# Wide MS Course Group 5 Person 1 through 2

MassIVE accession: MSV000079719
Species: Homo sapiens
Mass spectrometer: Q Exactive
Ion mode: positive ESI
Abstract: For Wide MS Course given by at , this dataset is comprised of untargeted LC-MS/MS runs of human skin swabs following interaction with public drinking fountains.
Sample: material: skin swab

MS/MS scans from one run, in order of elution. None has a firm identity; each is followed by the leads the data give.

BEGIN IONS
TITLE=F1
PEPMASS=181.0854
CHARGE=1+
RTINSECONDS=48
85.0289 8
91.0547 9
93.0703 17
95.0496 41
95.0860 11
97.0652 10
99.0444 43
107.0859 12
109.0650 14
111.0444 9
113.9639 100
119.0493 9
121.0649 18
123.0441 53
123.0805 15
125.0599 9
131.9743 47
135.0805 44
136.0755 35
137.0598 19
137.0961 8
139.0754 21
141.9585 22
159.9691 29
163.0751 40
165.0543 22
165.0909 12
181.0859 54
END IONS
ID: Tentative composition C10H13O3+. Confidence 0.67.
Peaks: 85.0289 C4H5O2+ (C6H8O lost); 91.0547 C7H7+ (C3H6O3 lost); 93.0703 C7H9+ (C3H4O3 lost); 95.0496 C6H7O+ (C4H6O2 lost); 95.0860 C7H11+ (C3H2O3 lost); 97.0652 C6H9O+ (C4H4O2 lost); 99.0444 C5H7O2+ (C5H6O lost); 107.0859 C8H11+ (C2H2O3 lost); 109.0650 C7H9O+ (C3H4O2 lost); 111.0444 C6H7O2+ (C4H6O lost); 119.0493 C8H7O+ (C2H6O2 lost); 121.0649 C8H9O+ (C2H4O2 lost); 123.0441 C7H7O2+ (C3H6O lost); 125.0599 C7H9O2+ (C3H4O lost); 135.0805 C9H11O+ (CH2O2 lost); 137.0598 C8H9O2+ (C2H4O lost); 137.0961 C9H13O+ (CO2 lost); 139.0754 C8H11O2+ (C2H2O lost); 163.0751 C10H11O2+ (H2O lost); 165.0543 C9H9O3+ (CH4 lost); 181.0859 precursor

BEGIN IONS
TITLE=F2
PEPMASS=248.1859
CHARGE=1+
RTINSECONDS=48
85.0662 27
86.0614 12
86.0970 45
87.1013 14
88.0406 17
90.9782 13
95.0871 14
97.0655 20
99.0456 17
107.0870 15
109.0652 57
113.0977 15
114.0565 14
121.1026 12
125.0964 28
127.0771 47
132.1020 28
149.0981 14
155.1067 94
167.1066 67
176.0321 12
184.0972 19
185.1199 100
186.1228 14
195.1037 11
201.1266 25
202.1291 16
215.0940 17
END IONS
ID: Tentative composition C12H26NO4+.

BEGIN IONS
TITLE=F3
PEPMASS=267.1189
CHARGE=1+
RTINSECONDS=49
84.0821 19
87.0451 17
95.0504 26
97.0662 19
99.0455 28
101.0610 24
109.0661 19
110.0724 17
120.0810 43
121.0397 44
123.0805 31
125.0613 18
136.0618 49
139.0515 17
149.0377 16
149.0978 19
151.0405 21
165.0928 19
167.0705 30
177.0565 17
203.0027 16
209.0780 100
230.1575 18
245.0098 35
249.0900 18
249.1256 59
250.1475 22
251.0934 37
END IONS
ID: Fragments with one fitting formula: 136.0618 C5H6N5+. Commonly read as 136.0618 (protonated adenine), though other structures fit.

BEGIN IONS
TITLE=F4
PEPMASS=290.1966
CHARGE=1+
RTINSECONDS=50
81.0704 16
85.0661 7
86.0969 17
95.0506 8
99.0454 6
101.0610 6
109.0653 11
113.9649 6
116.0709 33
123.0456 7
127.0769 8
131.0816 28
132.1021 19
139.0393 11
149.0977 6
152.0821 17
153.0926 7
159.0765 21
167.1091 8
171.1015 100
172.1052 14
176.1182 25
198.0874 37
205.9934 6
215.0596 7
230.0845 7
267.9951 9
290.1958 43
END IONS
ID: Tentative composition C14H28NO5+. This spectrum alone may not be enough to confirm it. Confidence 0.74.
Peaks: 81.0704 C6H9+; 109.0653 C7H9O+ (C7H19NO4 lost); 139.0393 C7H7O3+ (C7H21NO2 lost); 171.1015 C9H15O3+ (C5H13NO2 lost); 290.1958 precursor

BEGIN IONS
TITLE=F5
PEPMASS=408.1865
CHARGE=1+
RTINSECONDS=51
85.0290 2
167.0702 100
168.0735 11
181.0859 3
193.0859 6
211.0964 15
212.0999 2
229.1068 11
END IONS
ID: [M+NH4]+ of C17H26O10; a weak lead is COc1cc(CC(O)CO)cc(OC)c1OC1OC(CO)C(O)C(O)C1O or something close to it. Confidence 0.53.
Peaks: 167.0702 C9H11O3+; 193.0859 C11H13O3+; 211.0964 C11H15O4+ (C6H15NO6 lost); 229.1068 C11H17O5+ (C6H13NO5 lost)
Chance of each structure for C17H26O10 [M+NH4]+: COc1cc(CC(O)CO)cc(OC)c1OC1OC(CO)C(O)C(O)C1O (53%); Todatriol glucoside, COc1cc(CC(O)COC2OC(CO)C(O)C(O)C2O)cc(O)c1OC (10%); COc1cc(CC(O)COC2OC(CO)C(O)C(O)C2O)cc(OC)c1O (6%); not listed (31%)

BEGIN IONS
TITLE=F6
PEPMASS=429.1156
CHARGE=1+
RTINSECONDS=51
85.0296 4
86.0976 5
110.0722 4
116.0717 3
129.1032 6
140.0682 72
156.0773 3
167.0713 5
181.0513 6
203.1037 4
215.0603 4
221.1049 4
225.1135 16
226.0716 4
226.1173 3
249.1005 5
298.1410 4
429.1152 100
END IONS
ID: The ion is C17H26KO10+. Another ion of the same compound would help confirm this.

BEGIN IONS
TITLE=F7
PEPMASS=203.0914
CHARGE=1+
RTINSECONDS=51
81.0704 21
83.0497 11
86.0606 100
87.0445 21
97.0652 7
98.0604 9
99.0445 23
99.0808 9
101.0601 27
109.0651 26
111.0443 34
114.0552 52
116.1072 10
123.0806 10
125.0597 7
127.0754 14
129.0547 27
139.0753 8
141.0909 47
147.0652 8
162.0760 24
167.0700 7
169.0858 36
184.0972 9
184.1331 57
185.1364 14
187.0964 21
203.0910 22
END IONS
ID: The ion is C9H15O5+.

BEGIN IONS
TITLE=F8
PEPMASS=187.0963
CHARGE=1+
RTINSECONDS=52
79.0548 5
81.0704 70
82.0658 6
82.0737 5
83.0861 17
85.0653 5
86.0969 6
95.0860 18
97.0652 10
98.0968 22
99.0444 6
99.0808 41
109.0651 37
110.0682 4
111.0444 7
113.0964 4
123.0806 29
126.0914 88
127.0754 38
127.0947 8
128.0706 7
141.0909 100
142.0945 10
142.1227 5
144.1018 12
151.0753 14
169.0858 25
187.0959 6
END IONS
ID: Likely formula C9H14O4 ([M+H]+, ion C9H15O4+). Confidence 0.75.
Peaks: 79.0548 C6H7+ (C3H8O4 lost); 81.0704 C6H9+ (C3H6O4 lost); 83.0861 C6H11+ (C3H4O4 lost); 85.0653 C5H9O+ (C4H6O3 lost); 95.0860 C7H11+ (C2H4O4 lost); 97.0652 C6H9O+ (C3H6O3 lost); 99.0444 C5H7O2+ (C4H8O2 lost); 99.0808 C6H11O+ (C3H4O3 lost); 109.0651 C7H9O+ (C2H6O3 lost); 111.0444 C6H7O2+ (C3H8O2 lost); 127.0754 C7H11O2+ (C2H4O2 lost); 141.0909 C8H13O2+ (CH2O2 lost); 151.0753 C9H11O2+ (2 H2O lost); 169.0858 C9H13O3+ (H2O lost); 187.0959 precursor

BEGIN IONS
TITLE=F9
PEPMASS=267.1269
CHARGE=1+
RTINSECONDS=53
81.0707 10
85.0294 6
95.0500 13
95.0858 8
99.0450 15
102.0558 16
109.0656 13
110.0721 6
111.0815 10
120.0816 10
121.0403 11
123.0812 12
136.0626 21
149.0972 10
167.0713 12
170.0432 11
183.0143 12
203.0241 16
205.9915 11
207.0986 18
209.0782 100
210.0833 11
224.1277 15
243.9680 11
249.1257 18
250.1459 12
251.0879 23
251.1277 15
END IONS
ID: Fragments with one fitting formula: 120.0816 C8H10N+, 109.0656 C7H9O+, 95.0858 C7H11+.

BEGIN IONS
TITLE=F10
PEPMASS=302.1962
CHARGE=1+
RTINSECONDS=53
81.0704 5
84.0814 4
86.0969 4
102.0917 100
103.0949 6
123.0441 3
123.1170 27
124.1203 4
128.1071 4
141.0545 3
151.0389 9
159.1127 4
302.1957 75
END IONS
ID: Likely CC1(C)CC(OC(=O)CCC(=O)O)CC(C)(C)N1CCO (C15H27NO5, [M+H]+). Confidence 0.71.
Peaks: 81.0704 C6H9+; 102.0917 C5H12NO+; 123.1170 C9H15+ (C6H13NO5 lost); 151.0389 C8H7O3+ (C7H21NO2 lost); 302.1957 precursor
Chance of each structure for C15H27NO5 [M+H]+: CC1(C)CC(OC(=O)CCC(=O)O)CC(C)(C)N1CCO (71%); not listed (29%)

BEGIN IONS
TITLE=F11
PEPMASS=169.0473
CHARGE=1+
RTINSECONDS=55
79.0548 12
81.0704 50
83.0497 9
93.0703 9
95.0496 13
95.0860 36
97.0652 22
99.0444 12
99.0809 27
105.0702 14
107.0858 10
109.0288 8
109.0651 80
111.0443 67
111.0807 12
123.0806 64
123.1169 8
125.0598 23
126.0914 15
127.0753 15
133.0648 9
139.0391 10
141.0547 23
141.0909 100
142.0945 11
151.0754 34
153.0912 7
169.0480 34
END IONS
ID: Tentative composition C6H10NaO4+. This spectrum alone may not be enough to confirm it. Some main peaks are unassigned, so the spectrum may be mixed.

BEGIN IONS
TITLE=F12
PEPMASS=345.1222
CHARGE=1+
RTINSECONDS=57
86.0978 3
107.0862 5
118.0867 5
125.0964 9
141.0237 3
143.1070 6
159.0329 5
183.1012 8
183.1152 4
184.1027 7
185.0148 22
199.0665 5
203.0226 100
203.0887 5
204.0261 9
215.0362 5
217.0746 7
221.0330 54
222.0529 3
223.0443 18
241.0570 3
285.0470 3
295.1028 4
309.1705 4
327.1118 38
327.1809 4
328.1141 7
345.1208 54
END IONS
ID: Formula candidates: C13H21N4O5S+ (score 0.11, explains 79%). Precursor loses H2O to 327.1118. Fragments with one fitting formula: 143.1070 C8H15O2+, 125.0964 C8H13O+, 118.0867 C5H12NO2+, 107.0862 C8H11+.

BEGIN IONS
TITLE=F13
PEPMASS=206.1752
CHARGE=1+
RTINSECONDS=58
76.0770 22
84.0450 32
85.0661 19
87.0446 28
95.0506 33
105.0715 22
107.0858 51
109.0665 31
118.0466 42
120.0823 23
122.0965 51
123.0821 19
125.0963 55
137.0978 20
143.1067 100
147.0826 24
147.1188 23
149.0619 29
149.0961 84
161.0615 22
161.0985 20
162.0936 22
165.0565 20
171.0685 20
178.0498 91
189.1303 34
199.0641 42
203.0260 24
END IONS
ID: Tentative composition C10H24NO3+. Some main peaks are unassigned, so the spectrum may be mixed.

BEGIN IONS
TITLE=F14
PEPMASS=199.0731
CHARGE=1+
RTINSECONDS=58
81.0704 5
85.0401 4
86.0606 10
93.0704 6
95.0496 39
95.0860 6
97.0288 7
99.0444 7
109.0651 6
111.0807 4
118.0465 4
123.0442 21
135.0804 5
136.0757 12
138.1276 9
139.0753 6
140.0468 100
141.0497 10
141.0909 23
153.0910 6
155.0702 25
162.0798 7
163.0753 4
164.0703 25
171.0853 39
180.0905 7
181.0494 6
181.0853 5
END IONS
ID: Fragments with one fitting formula: 155.0702 C8H11O3+, 136.0757 C8H10NO+, 123.0442 C7H7O2+, 109.0651 C7H9O+, 99.0444 C5H7O2+, 97.0288 C5H5O2+, 95.0860 C7H11+, 95.0496 C6H7O+, 93.0704 C7H9+, 86.0606 C4H8NO+.

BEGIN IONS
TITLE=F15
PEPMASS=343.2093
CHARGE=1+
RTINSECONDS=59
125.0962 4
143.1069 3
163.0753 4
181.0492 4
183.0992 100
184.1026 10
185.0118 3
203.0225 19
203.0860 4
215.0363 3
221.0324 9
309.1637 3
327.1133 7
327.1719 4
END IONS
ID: Tentative composition C16H32NaO6+. Confidence 0.85.
Peaks: 183.0992 C8H16NaO3+ (C8H16O3 lost)

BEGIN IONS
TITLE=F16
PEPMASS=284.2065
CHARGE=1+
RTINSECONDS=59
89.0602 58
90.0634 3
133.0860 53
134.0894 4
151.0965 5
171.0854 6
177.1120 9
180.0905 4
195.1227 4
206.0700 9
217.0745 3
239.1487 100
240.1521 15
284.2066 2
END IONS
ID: Tentatively 3,6,9,12,15-Pentaoxaheptadecan-1-ol, CCOCCOCCOCCOCCOCCO (C12H26O6, [M+NH4]+). Confidence 0.54.
Peaks: 89.0602 C4H9O2+ (C8H21NO4 lost); 133.0860 C6H13O3+ (C6H17NO3 lost); 151.0965 C6H15O4+ (C6H15NO2 lost); 239.1487 C10H23O6+ (C2H7N lost); 284.2066 precursor
Chance of each structure for C12H26O6 [M+NH4]+: 3,6,9,12,15-Pentaoxaheptadecan-1-ol, CCOCCOCCOCCOCCOCCO (54%); not listed (46%)

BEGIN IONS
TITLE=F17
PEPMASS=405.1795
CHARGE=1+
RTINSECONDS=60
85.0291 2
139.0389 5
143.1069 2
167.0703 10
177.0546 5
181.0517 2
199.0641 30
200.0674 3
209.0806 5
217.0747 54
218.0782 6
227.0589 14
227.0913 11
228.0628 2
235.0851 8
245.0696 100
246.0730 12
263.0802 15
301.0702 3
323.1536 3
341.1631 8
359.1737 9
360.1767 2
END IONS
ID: Formula candidates: C16H29N4O6S+ (score 0.14, explains 95%). Fragments with one fitting formula: 139.0389 C7H7O3+.

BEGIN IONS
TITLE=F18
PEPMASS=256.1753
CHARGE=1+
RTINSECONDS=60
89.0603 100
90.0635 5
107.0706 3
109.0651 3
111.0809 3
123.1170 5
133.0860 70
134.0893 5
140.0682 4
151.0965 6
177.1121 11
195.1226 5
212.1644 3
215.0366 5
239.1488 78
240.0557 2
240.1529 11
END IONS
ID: Likely pentaethylene glycol, OCCOCCOCCOCCOCCO (C10H22O6, [M+NH4]+). Likely class: Organooxygen compounds. Confidence 0.89.
Peaks: 89.0603 C4H9O2+ (*CCOCCO); 123.1170 C9H15+ (CH11NO6 lost); 133.0860 C6H13O3+ (*CCOCCOCCO); 151.0965 C6H15O4+ (*OCCOCCOCCO); 177.1121 C8H17O4+ (*CCOCCOCCOCCO); 195.1226 C8H19O5+ (*OCCOCCOCCOCCO); 239.1488 C10H23O6+ (NH3 lost)
Chance of each structure for C10H22O6 [M+NH4]+: pentaethylene glycol, OCCOCCOCCOCCOCCO (89%); not listed (11%)

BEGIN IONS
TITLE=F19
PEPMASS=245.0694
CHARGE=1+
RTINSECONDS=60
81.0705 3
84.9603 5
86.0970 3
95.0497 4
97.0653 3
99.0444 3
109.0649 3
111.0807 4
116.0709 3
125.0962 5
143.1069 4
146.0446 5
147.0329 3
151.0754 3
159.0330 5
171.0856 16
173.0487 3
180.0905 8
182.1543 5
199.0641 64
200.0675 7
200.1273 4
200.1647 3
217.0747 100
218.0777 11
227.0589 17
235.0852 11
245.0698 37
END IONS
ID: Likely metal adduct ion. Confidence 0.85.
